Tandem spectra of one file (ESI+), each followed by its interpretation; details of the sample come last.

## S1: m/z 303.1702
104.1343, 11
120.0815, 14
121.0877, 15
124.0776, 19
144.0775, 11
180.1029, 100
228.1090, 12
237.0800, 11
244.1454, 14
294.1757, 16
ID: Ion C17H23N2O3+, likely [M+H]+ of C17H22N2O3; structure open. This scan alone may not settle the call. Eluted at 3.3 min.
Peak assignments: 180.1029 C10H14NO2+ | 120.0815 C8H10N+

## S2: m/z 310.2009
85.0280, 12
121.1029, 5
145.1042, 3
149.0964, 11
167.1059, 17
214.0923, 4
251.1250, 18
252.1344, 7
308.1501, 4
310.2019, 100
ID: Ion formula probably C17H28NO4+. Eluted at 3.3 min.

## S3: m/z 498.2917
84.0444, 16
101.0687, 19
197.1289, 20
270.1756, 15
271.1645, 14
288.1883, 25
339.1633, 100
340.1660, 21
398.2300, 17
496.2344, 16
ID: Low-mass fragments fit 84.0444 C4H6NO+. Commonly read as 84.0444 (glutamate or glutamine fragment), though other structures fit. Formula: undetermined. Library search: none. Eluted at 3.4 min.

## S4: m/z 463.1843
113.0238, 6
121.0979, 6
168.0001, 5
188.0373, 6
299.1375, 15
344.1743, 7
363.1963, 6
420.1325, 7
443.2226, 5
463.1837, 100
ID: Tentatively Diferuloyl putrescine, COc1cc(C=CC(=O)NCCCCNC(=O)C=Cc2ccc(O)c(OC)c2)ccc1O (C24H28N2O6, [M+Na]+). This scan alone may not settle the call. Eluted at 3.5 min.
Peak assignments: 463.1837 C24H28N2NaO6+ (precursor) | 363.1963 C22H28NaO3+ (loss of C2N2O3) | 113.0238 C5H5O3+
Chance of each structure for C24H28N2O6 [M+Na]+: Diferuloyl putrescine, COc1cc(C=CC(=O)NCCCCNC(=O)C=Cc2ccc(O)c(OC)c2)ccc1O: 66% | COc1ccc(C=CC(=O)NCCCCNC(=O)C=Cc2ccc(OC)c(O)c2)cc1O: 6% | none of these: 28%

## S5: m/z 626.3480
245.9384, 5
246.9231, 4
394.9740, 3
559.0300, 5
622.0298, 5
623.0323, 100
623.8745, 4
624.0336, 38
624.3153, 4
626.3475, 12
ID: Ion formula probably C30H53NNaO11+. This ion alone may not settle the call. Some main peaks are unassigned, so the spectrum may be mixed. Eluted at 3.5 min.

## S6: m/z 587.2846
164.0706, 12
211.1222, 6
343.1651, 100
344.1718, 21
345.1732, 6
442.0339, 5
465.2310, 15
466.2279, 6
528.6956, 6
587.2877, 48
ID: Ion C33H39N4O6+, likely [M+H]+ of C33H38N4O6; structure open. Likely class: Tetrapyrroles and derivatives. This scan alone may not settle the call. Eluted at 3.6 min.
Peak assignments: 587.2877 C33H39N4O6+ (precursor) | 343.1651 C19H23N2O4+ | 211.1222 C14H15N2+ | 164.0706 C9H10NO2+
Chance of each structure for C33H38N4O6 [M+H]+: C=CC1=C(C)C(Cc2[nH]c(C=C3N=C(CC4NC(=O)C(C)=C4C=C)C(C)=C3CCC(=O)O)c(CCC(=O)O)c2C)NC1=O (in silico): 12% | none of these: 88%

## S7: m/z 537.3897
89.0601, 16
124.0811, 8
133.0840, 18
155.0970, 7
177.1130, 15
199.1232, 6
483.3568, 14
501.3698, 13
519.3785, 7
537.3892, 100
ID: Ion formula probably C30H53N2O6+. Eluted at 3.7 min.
Peak assignments: 537.3892 C30H53N2O6+ (precursor) | 519.3785 C30H51N2O5+ (loss of H2O) | 501.3698 C30H49N2O4+ (loss of 2 H2O) | 483.3568 C30H47N2O3+ (loss of 3 H2O) | 199.1232 C13H15N2+
Chance of each structure for C30H52N2O6 [M+H]+: Lys-CA, CC(CCC(=O)NC(CCCCN)C(=O)O)C1CCC2C3C(O)CC4CC(O)CCC4(C)C3CC(O)C12C: 14% | CC(CCC(=O)NCCCCC(N)C(=O)O)C1CCC2C3C(O)C(O)C4CC(O)CCC4(C)C3CCC12C (in silico): 9% | CC(CCC(=O)C(N)(CCCCN)C(=O)O)C1CCC2C3C(O)CC4CC(O)CCC4(C)C3CC(O)C12C: 5% | none of these: 72%

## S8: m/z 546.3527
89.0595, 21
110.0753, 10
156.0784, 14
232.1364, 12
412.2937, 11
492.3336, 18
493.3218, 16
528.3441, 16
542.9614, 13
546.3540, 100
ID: Ion formula C30H48N3O6+; adduct and structure open. This scan alone may not settle the call. Eluted at 3.7 min.

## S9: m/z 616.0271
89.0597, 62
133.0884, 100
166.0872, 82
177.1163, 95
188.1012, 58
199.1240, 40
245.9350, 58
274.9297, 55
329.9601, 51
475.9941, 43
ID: Likely inorganic or metal-containing ion. This scan alone may not settle the call. Eluted at 3.8 min.

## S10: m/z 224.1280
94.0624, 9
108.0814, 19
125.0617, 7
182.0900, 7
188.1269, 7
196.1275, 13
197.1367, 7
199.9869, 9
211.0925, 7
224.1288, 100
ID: Ion formula probably C12H18NO3+. The call may need more than this one scan. Eluted at 3.9 min.

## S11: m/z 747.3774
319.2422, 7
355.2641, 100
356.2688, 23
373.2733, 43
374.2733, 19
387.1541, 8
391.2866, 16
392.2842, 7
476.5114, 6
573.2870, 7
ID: Ion formula probably C36H59O16+. Eluted at 3.9 min.
Peak assignments: 573.2870 C28H45O12+ | 391.2866 C24H39O4+ | 373.2733 C24H37O3+ | 355.2641 C24H35O2+ | 319.2422 C24H31+

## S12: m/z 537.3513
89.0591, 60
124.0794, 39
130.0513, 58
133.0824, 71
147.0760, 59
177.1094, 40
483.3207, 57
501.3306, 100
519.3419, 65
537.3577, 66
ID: Tentatively Gln-CA, CC(CCC(=O)NC(CCC(N)=O)C(=O)O)C1CCC2C3C(O)CC4CC(O)CCC4(C)C3CC(O)C12C or a related isomer (C29H48N2O7, [M+H]+). Eluted at 3.9 min.
Peak assignments: 537.3577 C29H49N2O7+ (precursor) | 519.3419 C29H47N2O6+ (loss of H2O) | 501.3306 C29H45N2O5+ (loss of 2 H2O) | 483.3207 C29H43N2O4+ (loss of 3 H2O) | 147.0760 C5H11N2O3+ | 130.0513 C5H8NO3+
Chance of each structure for C29H48N2O7 [M+H]+: Gln-CA, CC(CCC(=O)NC(CCC(N)=O)C(=O)O)C1CCC2C3C(O)CC4CC(O)CCC4(C)C3CC(O)C12C: 11% | none of these: 89%

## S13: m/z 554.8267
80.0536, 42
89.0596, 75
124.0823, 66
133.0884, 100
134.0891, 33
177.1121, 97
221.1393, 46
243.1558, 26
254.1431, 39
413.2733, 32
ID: Low-mass fragments fit 89.0596 C4H9O2+. Commonly read as 89.0596 (polyethylene glycol unit), though other structures fit. Formula: undetermined. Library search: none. Eluted at 4.0 min.

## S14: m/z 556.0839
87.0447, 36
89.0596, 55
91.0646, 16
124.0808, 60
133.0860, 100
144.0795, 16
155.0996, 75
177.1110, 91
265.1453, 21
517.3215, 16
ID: Low-mass fragments fit 89.0596 C4H9O2+, 87.0447 C4H7O2+. Commonly read as 89.0596 (polyethylene glycol unit), though other structures fit. Formula: undetermined. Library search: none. Eluted at 4.0 min.

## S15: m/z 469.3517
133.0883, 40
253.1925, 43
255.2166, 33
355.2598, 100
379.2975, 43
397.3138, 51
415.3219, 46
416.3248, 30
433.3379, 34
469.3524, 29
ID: Ion formula C27H49O6+; adduct and structure open. This scan alone may not settle the call. Some main peaks are unassigned, so the spectrum may be mixed. Eluted at 4.0 min.

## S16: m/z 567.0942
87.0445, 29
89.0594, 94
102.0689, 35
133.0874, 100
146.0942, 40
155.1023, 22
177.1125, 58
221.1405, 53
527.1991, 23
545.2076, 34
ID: Low-mass fragments fit 89.0594 C4H9O2+, 87.0445 C4H7O2+. Commonly read as 89.0594 (polyethylene glycol unit), though other structures fit. Formula: undetermined. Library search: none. Eluted at 4.0 min.

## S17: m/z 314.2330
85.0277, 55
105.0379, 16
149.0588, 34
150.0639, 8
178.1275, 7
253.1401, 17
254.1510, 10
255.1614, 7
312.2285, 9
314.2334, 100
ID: Ion formula probably C17H32NO4+. Likely class: Fatty Acyls. Eluted at 4.0 min.
Peak assignments: 314.2334 C17H32NO4+ (precursor) | 255.1614 C14H23O4+ (loss of C3H9N) | 149.0588 C9H9O2+ | 85.0277 C4H5O2+

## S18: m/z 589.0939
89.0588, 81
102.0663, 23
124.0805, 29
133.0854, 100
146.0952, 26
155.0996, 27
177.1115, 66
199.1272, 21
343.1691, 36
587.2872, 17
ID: Low-mass fragments fit 89.0588 C4H9O2+. Commonly read as 89.0588 (polyethylene glycol unit), though other structures fit. Formula: undetermined. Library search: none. Eluted at 4.0 min.

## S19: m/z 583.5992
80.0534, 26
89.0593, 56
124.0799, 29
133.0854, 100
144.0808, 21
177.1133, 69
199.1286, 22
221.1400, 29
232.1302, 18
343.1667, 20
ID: Low-mass fragments fit 144.0808 C10H10N+, 89.0593 C4H9O2+. Commonly read as 89.0593 (polyethylene glycol unit), though other structures fit. Formula: undetermined. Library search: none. Eluted at 4.0 min.

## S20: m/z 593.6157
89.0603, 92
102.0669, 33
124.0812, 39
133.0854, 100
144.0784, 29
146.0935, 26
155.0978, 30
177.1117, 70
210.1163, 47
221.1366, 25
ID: Low-mass fragments fit 89.0603 C4H9O2+. Commonly read as 89.0603 (polyethylene glycol unit), though other structures fit. Formula: undetermined. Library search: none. Eluted at 4.0 min.

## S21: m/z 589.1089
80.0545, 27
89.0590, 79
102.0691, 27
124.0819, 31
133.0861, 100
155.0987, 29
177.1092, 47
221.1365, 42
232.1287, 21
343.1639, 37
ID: Low-mass fragments fit 89.0590 C4H9O2+. Commonly read as 89.0590 (polyethylene glycol unit), though other structures fit. Formula: undetermined. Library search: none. Eluted at 4.0 min.

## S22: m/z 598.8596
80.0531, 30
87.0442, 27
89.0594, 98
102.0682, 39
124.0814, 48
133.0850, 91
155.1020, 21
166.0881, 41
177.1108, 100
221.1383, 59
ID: Low-mass fragments fit 89.0594 C4H9O2+, 87.0442 C4H7O2+. Commonly read as 89.0594 (polyethylene glycol unit), though other structures fit. Formula: undetermined. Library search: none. Eluted at 4.0 min.

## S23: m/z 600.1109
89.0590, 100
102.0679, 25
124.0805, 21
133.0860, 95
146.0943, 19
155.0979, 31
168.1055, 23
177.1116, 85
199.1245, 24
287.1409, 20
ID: Low-mass fragments fit 89.0590 C4H9O2+. Commonly read as 89.0590 (polyethylene glycol unit), though other structures fit. Formula: undetermined. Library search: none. Eluted at 4.0 min.

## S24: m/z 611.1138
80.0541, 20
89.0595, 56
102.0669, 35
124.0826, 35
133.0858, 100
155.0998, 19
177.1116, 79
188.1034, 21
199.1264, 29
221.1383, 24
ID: Low-mass fragments fit 89.0595 C4H9O2+. Commonly read as 89.0595 (polyethylene glycol unit), though other structures fit. Formula: undetermined. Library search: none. Eluted at 4.0 min.

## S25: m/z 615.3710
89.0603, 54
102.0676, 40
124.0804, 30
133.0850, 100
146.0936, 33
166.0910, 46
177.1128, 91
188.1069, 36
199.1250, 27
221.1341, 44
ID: Ion C32H55O11+, likely [M+H]+ of C32H54O11; structure open. Likely class: Steroids and steroid derivatives. This scan alone may not settle the call. Eluted at 4.0 min.
Peak assignments: 221.1341 C17H17+ | 177.1128 C8H17O4+ | 133.0850 C6H13O3+ | 89.0603 C4H9O2+

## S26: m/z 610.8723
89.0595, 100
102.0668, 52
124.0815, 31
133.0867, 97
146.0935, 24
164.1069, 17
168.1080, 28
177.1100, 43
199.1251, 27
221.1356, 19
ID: Low-mass fragments fit 89.0595 C4H9O2+. Commonly read as 89.0595 (polyethylene glycol unit), though other structures fit. Formula: undetermined. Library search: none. Eluted at 4.1 min.

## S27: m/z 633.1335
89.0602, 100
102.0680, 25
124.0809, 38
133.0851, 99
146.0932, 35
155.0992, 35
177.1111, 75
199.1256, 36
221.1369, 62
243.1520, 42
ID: Low-mass fragments fit 89.0602 C4H9O2+. Commonly read as 89.0602 (polyethylene glycol unit), though other structures fit. Formula: undetermined. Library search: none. Eluted at 4.1 min.

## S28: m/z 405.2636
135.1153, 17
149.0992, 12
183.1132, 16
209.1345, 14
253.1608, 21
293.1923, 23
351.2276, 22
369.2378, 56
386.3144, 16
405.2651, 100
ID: Ion formula probably C24H37O5+. Eluted at 4.1 min.

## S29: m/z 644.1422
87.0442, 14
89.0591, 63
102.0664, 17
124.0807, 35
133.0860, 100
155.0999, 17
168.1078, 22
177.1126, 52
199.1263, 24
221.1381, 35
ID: Low-mass fragments fit 89.0591 C4H9O2+, 87.0442 C4H7O2+. Commonly read as 89.0591 (polyethylene glycol unit), though other structures fit. Formula: undetermined. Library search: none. Eluted at 4.1 min.

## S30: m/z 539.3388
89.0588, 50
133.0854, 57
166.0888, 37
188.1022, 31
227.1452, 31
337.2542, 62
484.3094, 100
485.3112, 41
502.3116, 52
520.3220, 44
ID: Ion formula probably C31H48NaO6+. This ion alone may not settle the call. Eluted at 4.1 min.

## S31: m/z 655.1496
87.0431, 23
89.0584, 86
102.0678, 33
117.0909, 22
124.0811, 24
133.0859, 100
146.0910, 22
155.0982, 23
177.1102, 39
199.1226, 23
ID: Low-mass fragments fit 146.0910 C5H12N3O2+, 89.0584 C4H9O2+, 87.0431 C4H7O2+. Commonly read as 89.0584 (polyethylene glycol unit), though other structures fit. Formula: undetermined. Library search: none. Eluted at 4.1 min.

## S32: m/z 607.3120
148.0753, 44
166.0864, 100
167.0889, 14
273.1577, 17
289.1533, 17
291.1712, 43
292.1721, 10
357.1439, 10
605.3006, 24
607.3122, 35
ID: Ion formula probably C33H43N4O7+. Likely class: Tetrapyrroles and derivatives. Eluted at 4.1 min.
Peak assignments: 607.3122 C33H43N4O7+ (precursor) | 357.1439 C19H21N2O5+ | 291.1712 C16H23N2O3+ | 166.0864 C9H12NO2+ | 148.0753 C9H10NO+

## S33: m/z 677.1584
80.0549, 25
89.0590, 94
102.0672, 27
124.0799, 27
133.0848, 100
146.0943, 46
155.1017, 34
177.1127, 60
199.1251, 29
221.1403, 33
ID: Low-mass fragments fit 89.0590 C4H9O2+. Commonly read as 89.0590 (polyethylene glycol unit), though other structures fit. Formula: undetermined. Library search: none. Eluted at 4.1 min.

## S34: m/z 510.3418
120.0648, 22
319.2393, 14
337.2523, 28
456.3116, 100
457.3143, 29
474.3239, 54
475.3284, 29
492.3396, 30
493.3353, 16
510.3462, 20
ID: Ion C28H48NO7+, likely [M+H]+ of C28H47NO7; structure open. This scan alone may not settle the call. Eluted at 4.1 min.
Peak assignments: 510.3462 C28H48NO7+ (precursor) | 474.3239 C28H44NO5+ (loss of 2 H2O) | 456.3116 C28H42NO4+ (loss of 3 H2O) | 120.0648 C4H10NO3+
Chance of each structure for C28H47NO7 [M+H]+: CC(CCC(=O)NC(CCO)C(=O)O)C1CCC2C3C(O)CC4CC(O)CCC4(C)C3CC(O)C12C (in silico): 10% | Thr-CA, CC(O)C(NC(=O)CCC(C)C1CCC2C3C(O)CC4CC(O)CCC4(C)C3CC(O)C12C)C(=O)O: 3% | none of these: 87%

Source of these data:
Organism or sample type: Homo sapiens
Instrument: impact
Sample metadata: material: feces; extract: ethanol-water (9:1); clinical group: healthy; time: day 6; method: C18 reverse phase, ESI positive, Maxis Impact HD
Data set: Malawi Legume Study
